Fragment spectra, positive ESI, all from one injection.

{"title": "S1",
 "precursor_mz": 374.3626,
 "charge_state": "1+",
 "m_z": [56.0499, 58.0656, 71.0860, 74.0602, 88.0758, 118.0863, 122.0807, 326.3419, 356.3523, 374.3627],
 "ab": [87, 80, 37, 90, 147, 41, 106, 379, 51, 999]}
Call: Tentatively N,N-bis(2-hydroxyethyl)octadecan-1-amine oxide, CCCCCCCCCCCCCCCCCC[N+]([O-])(CCO)CCO or a related isomer (C22H47NO3, [M+H]+). It comes off at 360 s.
Possible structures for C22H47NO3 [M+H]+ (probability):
N,N-bis(2-hydroxyethyl)octadecan-1-amine oxide, CCCCCCCCCCCCCCCCCC[N+]([O-])(CCO)CCO, p=0.59
not listed, p=0.41
Peak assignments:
56.0499 = C3H6N+
58.0656 = C3H8N+
71.0860 = C5H11+
74.0602 = C3H8NO+
88.0758 = C4H10NO+
118.0863 = C5H12NO2+
122.0807 = C4H12NO3+
326.3419 = C21H44NO+ loss of CH4O2
356.3523 = C22H46NO2+ loss of H2O
374.3627 = precursor

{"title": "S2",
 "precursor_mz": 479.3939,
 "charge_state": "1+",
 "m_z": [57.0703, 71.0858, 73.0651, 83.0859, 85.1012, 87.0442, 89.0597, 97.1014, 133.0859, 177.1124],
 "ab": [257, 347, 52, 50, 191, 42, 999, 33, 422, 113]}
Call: Tentatively 3,6,9,12,15,18-Hexaoxadotriacontan-1-ol, CCCCCCCCCCCCCCOCCOCCOCCOCCOCCOCCO or a related isomer (C26H54O7, [M+H]+). It comes off at 387 s.
Possible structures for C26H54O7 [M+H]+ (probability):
3,6,9,12,15,18-Hexaoxadotriacontan-1-ol, CCCCCCCCCCCCCCOCCOCCOCCOCCOCCOCCO, p=0.67
not listed, p=0.33
Peak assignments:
57.0703 = C4H9+
71.0858 = C5H11+
73.0651 = C4H9O+
83.0859 = C6H11+
85.1012 = C6H13+
87.0442 = C4H7O2+

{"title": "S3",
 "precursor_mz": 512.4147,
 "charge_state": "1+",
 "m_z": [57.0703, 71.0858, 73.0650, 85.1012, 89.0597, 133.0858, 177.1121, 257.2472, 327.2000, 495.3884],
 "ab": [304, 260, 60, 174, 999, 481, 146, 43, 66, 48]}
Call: Tentatively Dodecylheptaglycol, CCCCCCCCCCCCOCCOCCOCCOCCOCCOCCOCCO or a related isomer (C26H54O8, [M+NH4]+). It comes off at 352 s.
Possible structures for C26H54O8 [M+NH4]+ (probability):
Dodecylheptaglycol, CCCCCCCCCCCCOCCOCCOCCOCCOCCOCCOCCO, p=0.54
not listed, p=0.46
Peak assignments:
57.0703 = C4H9+
71.0858 = C5H11+
73.0650 = C4H9O+
85.1012 = C6H13+
89.0597 = C4H9O2+
133.0858 = C6H13O3+
177.1121 = C8H17O4+
257.2472 = C16H33O2+
495.3884 = C26H55O8+ loss of NH3

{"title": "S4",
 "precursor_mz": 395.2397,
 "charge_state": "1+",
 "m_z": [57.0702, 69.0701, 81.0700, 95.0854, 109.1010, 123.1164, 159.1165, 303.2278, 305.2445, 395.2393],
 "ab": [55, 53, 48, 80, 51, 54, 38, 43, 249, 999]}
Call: Ion formula probably C20H36NaO6+. It comes off at 344 s.
Peak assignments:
57.0702 = C4H9+
69.0701 = C5H9+
81.0700 = C6H9+
95.0854 = C7H11+
109.1010 = C8H13+
123.1164 = C9H15+
159.1165 = C12H15+
305.2445 = C18H34NaO2+ loss of C2H2O4
395.2393 = precursor

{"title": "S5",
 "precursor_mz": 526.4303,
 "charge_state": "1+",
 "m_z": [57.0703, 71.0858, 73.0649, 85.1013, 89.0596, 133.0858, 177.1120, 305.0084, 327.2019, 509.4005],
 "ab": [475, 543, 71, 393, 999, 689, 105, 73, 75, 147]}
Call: Tentatively CCCCCCCCCCCCCOCCOCCOCCOCCOCCOCCOCCO or a related isomer (C27H56O8, [M+NH4]+). It comes off at 350 s.
Possible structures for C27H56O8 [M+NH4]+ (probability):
CCCCCCCCCCCCCOCCOCCOCCOCCOCCOCCOCCO, p=0.68
CC(C)CCCCCCCCCCOCCOCCOCCOCCOCCOCCOCCO, p=0.04
not listed, p=0.28
Peak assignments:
57.0703 = C4H9+
71.0858 = C5H11+
73.0649 = C4H9O+
85.1013 = C6H13+
327.2019 = C14H31O8+

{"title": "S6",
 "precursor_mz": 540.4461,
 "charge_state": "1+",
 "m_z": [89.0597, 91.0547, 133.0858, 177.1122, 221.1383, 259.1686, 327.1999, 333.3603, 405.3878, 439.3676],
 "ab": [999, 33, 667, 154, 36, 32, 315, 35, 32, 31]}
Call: Tentatively CCCCCCCCCCCCCCOCCOCCOCCOCCOCCOCCOCCO or a related isomer (C28H58O8, [M+NH4]+). Likely class: Organooxygen compounds. It comes off at 381 s.
Possible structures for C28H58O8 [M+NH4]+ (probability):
CCCCCCCCCCCCCCOCCOCCOCCOCCOCCOCCOCCO, p=0.60
not listed, p=0.40

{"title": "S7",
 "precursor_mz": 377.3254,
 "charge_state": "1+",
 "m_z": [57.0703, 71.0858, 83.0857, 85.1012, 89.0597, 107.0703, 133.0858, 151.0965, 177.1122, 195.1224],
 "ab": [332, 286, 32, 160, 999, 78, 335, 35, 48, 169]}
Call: Tentatively 2-[2-[2-(2-tridecoxyethoxy)ethoxy]ethoxy]ethanol, CCCCCCCCCCCCCOCCOCCOCCOCCO or a related isomer (C21H44O5, [M+H]+). Likely class: Organooxygen compounds. It comes off at 372 s.
Possible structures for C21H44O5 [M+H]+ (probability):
2-[2-[2-(2-tridecoxyethoxy)ethoxy]ethoxy]ethanol, CCCCCCCCCCCCCOCCOCCOCCOCCO, p=0.58
not listed, p=0.42
Peak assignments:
57.0703 = C4H9+
71.0858 = C5H11+
85.1012 = C6H13+
107.0703 = C4H11O3+
195.1224 = C8H19O5+

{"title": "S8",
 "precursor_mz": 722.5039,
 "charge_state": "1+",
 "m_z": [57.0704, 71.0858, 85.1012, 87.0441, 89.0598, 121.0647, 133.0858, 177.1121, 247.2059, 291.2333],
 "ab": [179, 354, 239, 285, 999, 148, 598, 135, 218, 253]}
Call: Tentatively CCCCCCCCCc1ccc(OCCOCCOCCOCCOCCOCCOCCOCCOCCOCCOCCO)cc1 or a related isomer (C37H68O12, [M+NH4]+). It comes off at 340 s.
Possible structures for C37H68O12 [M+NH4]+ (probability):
CCCCCCCCCc1ccc(OCCOCCOCCOCCOCCOCCOCCOCCOCCOCCOCCO)cc1, p=0.37
CCCCCCC(C)(C)c1ccc(OCCOCCOCCOCCOCCOCCOCCOCCOCCOCCOCCO)cc1, p=0.11
CCC(C)CCC(CC)c1ccc(OCCOCCOCCOCCOCCOCCOCCOCCOCCOCCOCCO)cc1, p=0.06
not listed, p=0.46
Peak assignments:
57.0704 = C4H9+
71.0858 = C5H11+
85.1012 = C6H13+
87.0441 = C4H7O2+
89.0598 = C4H9O2+
121.0647 = C8H9O+
133.0858 = C6H13O3+
177.1121 = C8H17O4+
247.2059 = C17H27O+

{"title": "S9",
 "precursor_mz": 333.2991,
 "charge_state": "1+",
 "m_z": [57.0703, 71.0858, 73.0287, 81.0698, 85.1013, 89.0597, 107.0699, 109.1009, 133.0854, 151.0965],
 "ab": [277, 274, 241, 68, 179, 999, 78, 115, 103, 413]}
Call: Tentatively 2-[2-(2-tridecoxyethoxy)ethoxy]ethanol, CCCCCCCCCCCCCOCCOCCOCCO or a related isomer (C19H40O4, [M+H]+). It comes off at 366 s.
Possible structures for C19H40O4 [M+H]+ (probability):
2-[2-(2-tridecoxyethoxy)ethoxy]ethanol, CCCCCCCCCCCCCOCCOCCOCCO, p=0.62
2-[2-[2-(11-methyldodecoxy)ethoxy]ethoxy]ethanol, CC(C)CCCCCCCCCCOCCOCCOCCO, p=0.04
not listed, p=0.34
Peak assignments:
57.0703 = C4H9+
71.0858 = C5H11+
73.0287 = C3H5O2+
81.0698 = C6H9+
85.1013 = C6H13+
107.0699 = C4H11O3+
109.1009 = C8H13+
151.0965 = C6H15O4+

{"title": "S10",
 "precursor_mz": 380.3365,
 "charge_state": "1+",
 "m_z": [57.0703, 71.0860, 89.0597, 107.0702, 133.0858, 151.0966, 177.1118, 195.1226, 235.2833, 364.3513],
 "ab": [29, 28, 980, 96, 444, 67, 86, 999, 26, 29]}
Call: Tentatively 3,6,9,12-Tetraoxatetracosan-1-ol, CCCCCCCCCCCCOCCOCCOCCOCCO or a related isomer (C20H42O5, [M+NH4]+). It comes off at 349 s.
Possible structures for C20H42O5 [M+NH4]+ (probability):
3,6,9,12-Tetraoxatetracosan-1-ol, CCCCCCCCCCCCOCCOCCOCCOCCO, p=0.69
2-[2-[2-(2-dodecan-2-yloxyethoxy)ethoxy]ethoxy]ethanol, CCCCCCCCCCC(C)OCCOCCOCCOCCO, p=0.09
2-[2-[2-(2-dodecan-3-yloxyethoxy)ethoxy]ethoxy]ethanol, CCCCCCCCCC(CC)OCCOCCOCCOCCO, p=0.06
not listed, p=0.16
Peak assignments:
107.0702 = C4H11O3+
151.0966 = C6H15O4+
195.1226 = C8H19O5+

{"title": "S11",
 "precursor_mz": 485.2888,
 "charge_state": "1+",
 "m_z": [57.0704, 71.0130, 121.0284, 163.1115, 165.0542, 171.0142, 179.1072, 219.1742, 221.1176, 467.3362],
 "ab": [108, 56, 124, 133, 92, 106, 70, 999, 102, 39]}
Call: Ion formula probably C29H41O6+. It comes off at 378 s.
Peak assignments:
57.0704 = C4H9+
71.0130 = C3H3O2+
121.0284 = C7H5O2+
163.1115 = C11H15O+
165.0542 = C9H9O3+
179.1072 = C11H15O2+
219.1742 = C15H23O+
221.1176 = C13H17O3+

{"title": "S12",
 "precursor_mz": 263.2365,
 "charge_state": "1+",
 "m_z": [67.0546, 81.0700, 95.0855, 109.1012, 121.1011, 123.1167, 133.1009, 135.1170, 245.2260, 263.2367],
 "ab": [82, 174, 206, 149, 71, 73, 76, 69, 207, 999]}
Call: The ion is C18H31O+. It comes off at 357 s.
Peak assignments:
67.0546 = C5H7+
81.0700 = C6H9+
95.0855 = C7H11+
109.1012 = C8H13+
121.1011 = C9H13+
123.1167 = C9H15+
133.1009 = C10H13+
135.1170 = C10H15+
245.2260 = C18H29+ loss of H2O
263.2367 = precursor

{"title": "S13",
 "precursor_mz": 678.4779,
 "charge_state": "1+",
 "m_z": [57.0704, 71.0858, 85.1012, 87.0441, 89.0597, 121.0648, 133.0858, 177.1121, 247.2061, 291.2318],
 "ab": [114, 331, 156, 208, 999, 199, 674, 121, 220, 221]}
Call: Tentatively CC(C)CCCCCCc1ccc(OCCOCCOCCOCCOCCOCCOCCOCCOCCOCCO)cc1 or a related isomer (C35H64O11, [M+NH4]+). It comes off at 341 s.
Possible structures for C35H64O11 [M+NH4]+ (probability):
CCCCCCCCCc1ccc(OCCOCCOCCOCCOCCOCCOCCOCCOCCOCCO)cc1, p=0.29
CCCCCCC(C)(C)c1ccc(OCCOCCOCCOCCOCCOCCOCCOCCOCCOCCO)cc1, p=0.14
CC(C)C(C)CC(C)(C)c1ccc(OCCOCCOCCOCCOCCOCCOCCOCCOCCOCCO)cc1, p=0.06
CC(C)CCCCCCc1ccc(OCCOCCOCCOCCOCCOCCOCCOCCOCCOCCO)cc1, p=0.03
not listed, p=0.48
Peak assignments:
57.0704 = C4H9+
71.0858 = C5H11+
85.1012 = C6H13+
87.0441 = C4H7O2+
89.0597 = C4H9O2+
121.0648 = C8H9O+
133.0858 = C6H13O3+
177.1121 = C8H17O4+
247.2061 = C17H27O+
291.2318 = C19H31O2+

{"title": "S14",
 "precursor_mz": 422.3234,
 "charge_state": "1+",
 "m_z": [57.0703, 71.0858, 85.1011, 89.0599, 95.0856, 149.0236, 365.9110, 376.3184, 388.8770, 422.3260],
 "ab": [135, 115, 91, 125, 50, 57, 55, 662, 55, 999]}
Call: C23H45NNaO4+; most likely C23H45NO4 as [M+Na]+. No structure assigned. Another ion of the same compound would help confirm this. It comes off at 350 s.
Peak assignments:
57.0703 = C4H9+
71.0858 = C5H11+
85.1011 = C6H13+
95.0856 = C7H11+
376.3184 = C22H43NNaO2+ loss of CH2O2
422.3260 = precursor

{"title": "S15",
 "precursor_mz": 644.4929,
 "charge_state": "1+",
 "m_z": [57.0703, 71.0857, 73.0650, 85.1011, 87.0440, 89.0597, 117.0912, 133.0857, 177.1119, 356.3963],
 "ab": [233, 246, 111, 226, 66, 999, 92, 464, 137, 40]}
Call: Tentatively CCCCCCCCCCCCOCCOCCOCCOCCOCCOCCOCCOCCOCCOCCO or a related isomer (C32H66O11, [M+NH4]+). It comes off at 349 s.
Possible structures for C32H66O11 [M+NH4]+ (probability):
CCCCCCCCCCCCOCCOCCOCCOCCOCCOCCOCCOCCOCCOCCO, p=0.53
not listed, p=0.47
Peak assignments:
57.0703 = C4H9+
71.0857 = C5H11+
73.0650 = C4H9O+
85.1011 = C6H13+
87.0440 = C4H7O2+
89.0597 = C4H9O2+
117.0912 = C6H13O2+
133.0857 = C6H13O3+
177.1119 = C8H17O4+

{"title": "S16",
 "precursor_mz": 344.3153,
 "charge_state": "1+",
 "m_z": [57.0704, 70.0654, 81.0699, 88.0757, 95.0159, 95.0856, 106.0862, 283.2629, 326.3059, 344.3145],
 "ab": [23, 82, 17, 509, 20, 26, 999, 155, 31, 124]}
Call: [M+H]+ of C20H41NO3; probably N,N-bis(2-hydroxyethyl)hexadecanamide, CCCCCCCCCCCCCCCC(=O)N(CCO)CCO or a near isomer. Likely class: Fatty Acyls. It comes off at 354 s.
Possible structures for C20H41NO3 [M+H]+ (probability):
N,N-bis(2-hydroxyethyl)hexadecanamide, CCCCCCCCCCCCCCCC(=O)N(CCO)CCO, p=0.77
not listed, p=0.23
Peak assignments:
70.0654 = C4H8N+
88.0757 = C4H10NO+
106.0862 = C4H12NO2+
283.2629 = C18H35O2+ loss of C2H7NO
344.3145 = precursor

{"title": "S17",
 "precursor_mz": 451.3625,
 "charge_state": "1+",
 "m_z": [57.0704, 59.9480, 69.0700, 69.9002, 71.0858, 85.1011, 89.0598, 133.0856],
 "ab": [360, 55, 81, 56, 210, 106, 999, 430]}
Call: Tentatively Hexaethylene glycol monododecyl ether, CCCCCCCCCCCCOCCOCCOCCOCCOCCOCCO or a related isomer (C24H50O7, [M+H]+). It comes off at 354 s.
Possible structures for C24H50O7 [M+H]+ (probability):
Hexaethylene glycol monododecyl ether, CCCCCCCCCCCCOCCOCCOCCOCCOCCOCCO, p=0.55
not listed, p=0.45
Peak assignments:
57.0704 = C4H9+
69.0700 = C5H9+
71.0858 = C5H11+
85.1011 = C6H13+

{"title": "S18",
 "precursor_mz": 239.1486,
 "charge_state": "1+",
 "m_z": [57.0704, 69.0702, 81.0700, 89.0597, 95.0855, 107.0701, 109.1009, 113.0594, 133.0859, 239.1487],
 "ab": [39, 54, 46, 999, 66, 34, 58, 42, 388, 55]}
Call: Likely pentaethylene glycol, OCCOCCOCCOCCOCCO (C10H22O6, [M+H]+). Likely class: Organooxygen compounds. It comes off at 365 s.
Possible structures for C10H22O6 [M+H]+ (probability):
pentaethylene glycol, OCCOCCOCCOCCOCCO, p=0.87
not listed, p=0.13
Peak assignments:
69.0702 = C5H9+
81.0700 = C6H9+
89.0597 = C4H9O2+
95.0855 = C7H11+
109.1009 = C8H13+
113.0594 = C6H9O2+
133.0859 = C6H13O3+
239.1487 = precursor

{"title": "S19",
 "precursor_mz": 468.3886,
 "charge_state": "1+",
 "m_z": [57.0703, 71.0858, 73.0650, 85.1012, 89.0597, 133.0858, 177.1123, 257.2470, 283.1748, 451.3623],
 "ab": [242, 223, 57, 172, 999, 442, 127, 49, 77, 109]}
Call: Tentatively Hexaethylene glycol monododecyl ether, CCCCCCCCCCCCOCCOCCOCCOCCOCCOCCO or a related isomer (C24H50O7, [M+NH4]+). It comes off at 353 s.
Possible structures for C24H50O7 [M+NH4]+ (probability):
Hexaethylene glycol monododecyl ether, CCCCCCCCCCCCOCCOCCOCCOCCOCCOCCO, p=0.57
not listed, p=0.43
Peak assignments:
57.0703 = C4H9+
71.0858 = C5H11+
73.0650 = C4H9O+
85.1012 = C6H13+
257.2470 = C16H33O2+
283.1748 = C12H27O7+
451.3623 = C24H51O7+ loss of NH3

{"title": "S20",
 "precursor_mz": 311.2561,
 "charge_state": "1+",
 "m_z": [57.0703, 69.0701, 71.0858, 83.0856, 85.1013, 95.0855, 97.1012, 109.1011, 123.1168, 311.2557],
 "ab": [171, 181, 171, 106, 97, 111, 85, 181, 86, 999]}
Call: Small ions: 123.1168 C9H15+, 109.1011 C8H13+, 97.1012 C7H13+, 95.0855 C7H11+, 85.1013 C6H13+, 83.0856 C6H11+, 71.0858 C5H11+, 69.0701 C5H9+, 57.0703 C4H9+. Formula: undetermined. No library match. It comes off at 374 s.

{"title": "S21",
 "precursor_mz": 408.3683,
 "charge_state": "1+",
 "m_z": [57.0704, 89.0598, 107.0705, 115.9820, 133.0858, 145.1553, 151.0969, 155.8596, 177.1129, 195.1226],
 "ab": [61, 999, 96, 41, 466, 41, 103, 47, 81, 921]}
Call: Tentatively 2-[2-[2-(2-tetradecoxyethoxy)ethoxy]ethoxy]ethanol, CCCCCCCCCCCCCCOCCOCCOCCOCCO or a related isomer (C22H46O5, [M+NH4]+). It comes off at 384 s.
Possible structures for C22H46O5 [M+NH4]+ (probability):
2-[2-[2-(2-tetradecoxyethoxy)ethoxy]ethoxy]ethanol, CCCCCCCCCCCCCCOCCOCCOCCOCCO, p=0.64
not listed, p=0.36
Peak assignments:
57.0704 = C4H9+
107.0705 = C4H11O3+
151.0969 = C6H15O4+
195.1226 = C8H19O5+

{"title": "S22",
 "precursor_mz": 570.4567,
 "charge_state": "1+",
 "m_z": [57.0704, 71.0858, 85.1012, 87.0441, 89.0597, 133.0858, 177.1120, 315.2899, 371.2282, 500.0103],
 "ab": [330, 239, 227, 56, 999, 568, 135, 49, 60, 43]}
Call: Tentatively CCCCCCCCCCCCCOCCOCCOCCOCCOCCOCCOCCOCCO or a related isomer (C29H60O9, [M+NH4]+). Likely class: Organooxygen compounds. It comes off at 356 s.
Possible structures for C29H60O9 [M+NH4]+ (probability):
CCCCCCCCCCCCCOCCOCCOCCOCCOCCOCCOCCOCCO, p=0.54
CC(C)CCCCCCCCCCOCCOCCOCCOCCOCCOCCOCCOCCO, p=0.05
CCCCCCCCCCCC(C)OCCOCCOCCOCCOCCOCCOCCOCCO, p=0.04
not listed, p=0.37
Peak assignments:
57.0704 = C4H9+
71.0858 = C5H11+
85.1012 = C6H13+
87.0441 = C4H7O2+
89.0597 = C4H9O2+
133.0858 = C6H13O3+
177.1120 = C8H17O4+
371.2282 = C16H35O9+

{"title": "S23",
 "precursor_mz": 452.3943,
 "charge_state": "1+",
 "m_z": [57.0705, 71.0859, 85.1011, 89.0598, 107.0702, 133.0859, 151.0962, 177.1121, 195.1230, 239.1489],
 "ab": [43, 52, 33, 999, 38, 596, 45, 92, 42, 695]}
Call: [M+NH4]+ of C24H50O6; probably CCCCCCCCCCCCCCOCCOCCOCCOCCOCCO or a near isomer. It comes off at 383 s.
Possible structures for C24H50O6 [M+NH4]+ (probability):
CCCCCCCCCCCCCCOCCOCCOCCOCCOCCO, p=0.75
not listed, p=0.25
Peak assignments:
57.0705 = C4H9+
71.0859 = C5H11+
151.0962 = C6H15O4+
195.1230 = C8H19O5+
239.1489 = C10H23O6+

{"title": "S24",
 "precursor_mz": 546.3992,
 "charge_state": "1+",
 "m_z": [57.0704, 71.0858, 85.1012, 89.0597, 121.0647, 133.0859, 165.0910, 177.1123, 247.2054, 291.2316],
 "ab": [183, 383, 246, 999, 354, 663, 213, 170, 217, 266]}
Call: Tentatively CCCCCCCCCc1ccc(OCCOCCOCCOCCOCCOCCOCCO)cc1 or a related isomer (C29H52O8, [M+NH4]+). It comes off at 343 s.
Possible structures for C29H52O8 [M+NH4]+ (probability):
CCCCCCCCCc1ccc(OCCOCCOCCOCCOCCOCCOCCO)cc1, p=0.22
CCCCCCC(C)(C)c1ccc(OCCOCCOCCOCCOCCOCCOCCO)cc1, p=0.18
not listed, p=0.60
Peak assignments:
57.0704 = C4H9+
71.0858 = C5H11+
85.1012 = C6H13+
121.0647 = C8H9O+
165.0910 = C10H13O2+
247.2054 = C17H27O+
291.2316 = C19H31O2+

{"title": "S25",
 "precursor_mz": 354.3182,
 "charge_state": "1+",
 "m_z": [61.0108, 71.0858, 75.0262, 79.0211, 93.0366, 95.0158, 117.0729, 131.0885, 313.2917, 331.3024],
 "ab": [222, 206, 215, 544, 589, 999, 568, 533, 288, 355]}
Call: Small ions: 71.0858 C5H11+. Formula: undetermined. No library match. It comes off at 345 s.

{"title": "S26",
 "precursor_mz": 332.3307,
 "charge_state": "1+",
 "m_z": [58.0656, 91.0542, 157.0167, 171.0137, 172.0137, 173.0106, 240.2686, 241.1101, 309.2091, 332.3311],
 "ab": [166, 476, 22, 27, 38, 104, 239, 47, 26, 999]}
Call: [M]+ of C23H42N; probably Benzyl-dimethyl-tetradecylammonium, CCCCCCCCCCCCCC[N+](C)(C)Cc1ccccc1 or a near isomer. A better scan would help confirm this. It comes off at 359 s.
Possible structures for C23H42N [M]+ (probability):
Benzyl-dimethyl-tetradecylammonium, CCCCCCCCCCCCCC[N+](C)(C)Cc1ccccc1, p=0.89
not listed, p=0.11
Peak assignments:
58.0656 = C3H8N+
91.0542 = C7H7+
240.2686 = C16H34N+ loss of C7H8
332.3311 = precursor

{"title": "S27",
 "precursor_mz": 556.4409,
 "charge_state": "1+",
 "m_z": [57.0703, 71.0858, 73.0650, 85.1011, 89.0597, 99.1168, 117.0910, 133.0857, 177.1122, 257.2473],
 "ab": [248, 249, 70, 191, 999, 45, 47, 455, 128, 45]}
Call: [M+NH4]+ of C28H58O9; probably Octaethylene glycol monododecyl ether, CCCCCCCCCCCCOCCOCCOCCOCCOCCOCCOCCOCCO or a near isomer. It comes off at 351 s.
Possible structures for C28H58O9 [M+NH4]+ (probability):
Octaethylene glycol monododecyl ether, CCCCCCCCCCCCOCCOCCOCCOCCOCCOCCOCCOCCO, p=0.74
not listed, p=0.26
Peak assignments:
57.0703 = C4H9+
71.0858 = C5H11+
73.0650 = C4H9O+
85.1011 = C6H13+
89.0597 = C4H9O2+
99.1168 = C7H15+
117.0910 = C6H13O2+
133.0857 = C6H13O3+
177.1122 = C8H17O4+
257.2473 = C16H33O2+

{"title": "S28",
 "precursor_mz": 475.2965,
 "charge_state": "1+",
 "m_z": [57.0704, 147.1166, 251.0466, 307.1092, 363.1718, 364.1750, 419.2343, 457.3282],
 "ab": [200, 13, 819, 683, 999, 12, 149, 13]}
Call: [M+H]+ of C28H43O4P; best candidate, uncertain: bis(2,4-ditert-butylphenyl) hydrogen phosphate, CC(C)(C)c1ccc(OP(=O)(O)Oc2ccc(C(C)(C)C)cc2C(C)(C)C)c(C(C)(C)C)c1. It comes off at 374 s.
Possible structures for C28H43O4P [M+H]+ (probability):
bis(2,4-ditert-butylphenyl) hydrogen phosphate, CC(C)(C)c1ccc(OP(=O)(O)Oc2ccc(C(C)(C)C)cc2C(C)(C)C)c(C(C)(C)C)c1, p=0.59
not listed, p=0.41
Peak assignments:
57.0704 = C4H9+
251.0466 = C12H12O4P+
307.1092 = C16H20O4P+
363.1718 = C20H28O4P+
419.2343 = C24H36O4P+ loss of C4H8

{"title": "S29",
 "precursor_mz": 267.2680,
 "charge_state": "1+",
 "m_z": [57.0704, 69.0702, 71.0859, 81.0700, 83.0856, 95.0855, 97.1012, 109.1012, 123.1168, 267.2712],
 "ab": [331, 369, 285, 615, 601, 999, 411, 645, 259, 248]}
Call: Tentatively the lipid FOH 18:2 (C18H34O, [M+H]+). It comes off at 386 s.
Peak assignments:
57.0704 = C4H9+
69.0702 = C5H9+
71.0859 = C5H11+
81.0700 = C6H9+
83.0856 = C6H11+
95.0855 = C7H11+
97.1012 = C7H13+
109.1012 = C8H13+
123.1168 = C9H15+
267.2712 = precursor

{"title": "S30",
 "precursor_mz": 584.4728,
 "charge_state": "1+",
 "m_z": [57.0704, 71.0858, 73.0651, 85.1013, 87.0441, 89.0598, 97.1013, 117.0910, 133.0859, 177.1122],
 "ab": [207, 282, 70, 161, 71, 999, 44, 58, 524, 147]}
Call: Tentatively CCCCCCCCCCCCCCOCCOCCOCCOCCOCCOCCOCCOCCO or a related isomer (C30H62O9, [M+NH4]+). It comes off at 385 s.
Possible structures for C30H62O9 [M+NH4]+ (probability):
CCCCCCCCCCCCCCOCCOCCOCCOCCOCCOCCOCCOCCO, p=0.61
not listed, p=0.39
Peak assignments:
57.0704 = C4H9+
71.0858 = C5H11+
73.0651 = C4H9O+
85.1013 = C6H13+
87.0441 = C4H7O2+
89.0598 = C4H9O2+
97.1013 = C7H13+
117.0910 = C6H13O2+
133.0859 = C6H13O3+
177.1122 = C8H17O4+

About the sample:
Mass spectrometer: Q Exactive
Run type: blank
Dataset: Bacteriophage
